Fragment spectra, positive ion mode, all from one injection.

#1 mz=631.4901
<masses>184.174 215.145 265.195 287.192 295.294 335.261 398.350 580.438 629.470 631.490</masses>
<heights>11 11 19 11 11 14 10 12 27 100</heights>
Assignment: Tentative composition C37H68NaO6+. This ion alone may not settle the call. Retention 10.3 min.

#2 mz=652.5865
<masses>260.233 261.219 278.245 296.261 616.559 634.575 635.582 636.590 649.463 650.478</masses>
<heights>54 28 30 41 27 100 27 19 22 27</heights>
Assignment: Tentatively the lipid Cer 40:2;O4 (C40H77NO5, [M+H]+). Retention 10.4 min.

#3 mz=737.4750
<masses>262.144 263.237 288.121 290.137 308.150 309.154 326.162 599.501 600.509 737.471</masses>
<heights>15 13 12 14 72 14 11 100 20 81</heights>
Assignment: Tentative composition C46H66NaO6+. This ion alone may not settle the call. Much of the strong signal is not assigned to this ion. Retention 10.4 min.

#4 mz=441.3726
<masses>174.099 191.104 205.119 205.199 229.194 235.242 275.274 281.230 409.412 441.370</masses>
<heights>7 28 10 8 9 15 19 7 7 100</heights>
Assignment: Tentative composition C30H49O2+. Retention 10.5 min.

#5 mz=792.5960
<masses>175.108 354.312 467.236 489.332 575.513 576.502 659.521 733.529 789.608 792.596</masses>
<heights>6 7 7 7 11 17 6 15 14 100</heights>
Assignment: Tentative composition C44H83NNaO9+. This ion alone may not settle the call. Retention 10.7 min.

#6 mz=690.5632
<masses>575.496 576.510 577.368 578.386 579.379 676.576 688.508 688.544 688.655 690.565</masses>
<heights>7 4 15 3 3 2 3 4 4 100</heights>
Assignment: Tentative composition C40H77NNaO6+. This ion alone may not settle the call. Retention 10.9 min.

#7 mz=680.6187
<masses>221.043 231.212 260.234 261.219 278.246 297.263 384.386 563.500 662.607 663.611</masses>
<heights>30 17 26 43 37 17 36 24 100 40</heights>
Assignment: C42H82NO5+; most likely C42H81NO5 as [M+H]+. No structure assigned. Retention 11.0 min.

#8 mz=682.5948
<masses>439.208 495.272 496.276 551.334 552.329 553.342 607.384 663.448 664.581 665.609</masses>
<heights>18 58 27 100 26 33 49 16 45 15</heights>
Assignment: Tentative composition C41H80NO6+. A better scan would help confirm this. Much of the strong signal is not assigned to this ion. Retention 11.3 min.

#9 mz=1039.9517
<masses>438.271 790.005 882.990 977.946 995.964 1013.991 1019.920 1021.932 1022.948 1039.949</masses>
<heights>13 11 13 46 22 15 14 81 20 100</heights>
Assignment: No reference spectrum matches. No formula scored well. Mass differences fit CO2 to 995.964. Retention 12.3 min.

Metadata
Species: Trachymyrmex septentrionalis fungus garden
Instrument: maXis
This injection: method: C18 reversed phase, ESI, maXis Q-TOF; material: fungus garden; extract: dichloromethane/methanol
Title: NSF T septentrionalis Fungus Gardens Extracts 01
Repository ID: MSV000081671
